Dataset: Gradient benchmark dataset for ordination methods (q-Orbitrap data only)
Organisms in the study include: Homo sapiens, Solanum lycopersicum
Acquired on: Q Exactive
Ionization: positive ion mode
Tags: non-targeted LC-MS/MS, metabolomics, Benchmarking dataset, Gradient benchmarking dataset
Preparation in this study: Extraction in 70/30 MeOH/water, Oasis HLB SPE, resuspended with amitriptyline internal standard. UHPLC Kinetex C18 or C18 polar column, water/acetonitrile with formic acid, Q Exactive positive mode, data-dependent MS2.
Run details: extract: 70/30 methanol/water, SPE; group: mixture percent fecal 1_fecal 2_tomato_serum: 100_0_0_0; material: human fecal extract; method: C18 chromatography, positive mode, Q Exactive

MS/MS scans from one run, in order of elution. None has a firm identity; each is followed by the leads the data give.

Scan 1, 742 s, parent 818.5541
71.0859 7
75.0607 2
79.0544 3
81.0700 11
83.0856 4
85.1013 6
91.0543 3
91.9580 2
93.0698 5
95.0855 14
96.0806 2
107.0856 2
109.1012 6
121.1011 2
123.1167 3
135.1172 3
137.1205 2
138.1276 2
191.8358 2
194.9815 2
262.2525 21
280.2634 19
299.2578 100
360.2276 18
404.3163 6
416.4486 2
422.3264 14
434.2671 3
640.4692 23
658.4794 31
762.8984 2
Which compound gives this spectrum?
By mass alone: 109.1012 C8H13+, 95.0855 C7H11+, 93.0698 C7H9+, 85.1013 C6H13+, 81.0700 C6H9+, 71.0859 C5H11+.

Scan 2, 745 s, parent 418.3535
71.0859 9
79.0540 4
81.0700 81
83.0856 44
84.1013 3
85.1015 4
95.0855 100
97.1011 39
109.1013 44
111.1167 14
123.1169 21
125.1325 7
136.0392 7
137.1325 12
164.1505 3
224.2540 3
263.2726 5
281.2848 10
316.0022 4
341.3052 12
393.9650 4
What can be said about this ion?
Formula candidates: C23H48NO5+ (score 0.62, explains 83%). If C23H48NO5+: fragments: 341.3052 C21H41O3+, 137.1325 C10H17+, 125.1325 C9H17+, 111.1167 C8H15+, 109.1013 C8H13+, 97.1011 C7H13+, 95.0855 C7H11+, 83.0856 C6H11+, 81.0700 C6H9+, 71.0859 C5H11+.

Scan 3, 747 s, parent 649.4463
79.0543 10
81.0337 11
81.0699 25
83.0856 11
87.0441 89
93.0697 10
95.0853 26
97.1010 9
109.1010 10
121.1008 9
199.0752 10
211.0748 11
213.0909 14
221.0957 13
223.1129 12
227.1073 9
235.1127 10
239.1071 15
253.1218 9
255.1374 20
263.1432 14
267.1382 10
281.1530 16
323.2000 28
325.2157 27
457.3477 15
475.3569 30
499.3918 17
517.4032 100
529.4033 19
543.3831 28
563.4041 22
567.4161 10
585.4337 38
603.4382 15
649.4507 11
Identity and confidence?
Ion formula probably C41H61O6+.
Peaks:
  79.0543 = C6H7+
  81.0337 = C5H5O+
  81.0699 = C6H9+
  83.0856 = C6H11+
  87.0441 = C4H7O2+
  93.0697 = C7H9+
  95.0853 = C7H11+
  97.1010 = C7H13+
  109.1010 = C8H13+
  199.0752 = C13H11O2+
  211.0748 = C14H11O2+
  213.0909 = C14H13O2+
  221.0957 = C16H13O+
  227.1073 = C15H15O2+
  239.1071 = C16H15O2+
  253.1218 = C17H17O2+
  255.1374 = C17H19O2+
  263.1432 = C19H19O+
  267.1382 = C18H19O2+
  281.1530 = C19H21O2+
  323.2000 = C22H27O2+
  325.2157 = C22H29O2+
  457.3477 = C33H45O+
  475.3569 = C33H47O2+
  499.3918 = C36H51O+
  517.4032 = C36H53O2+
  529.4033 = C37H53O2+
  543.3831 = C37H51O3+
  649.4507 = precursor
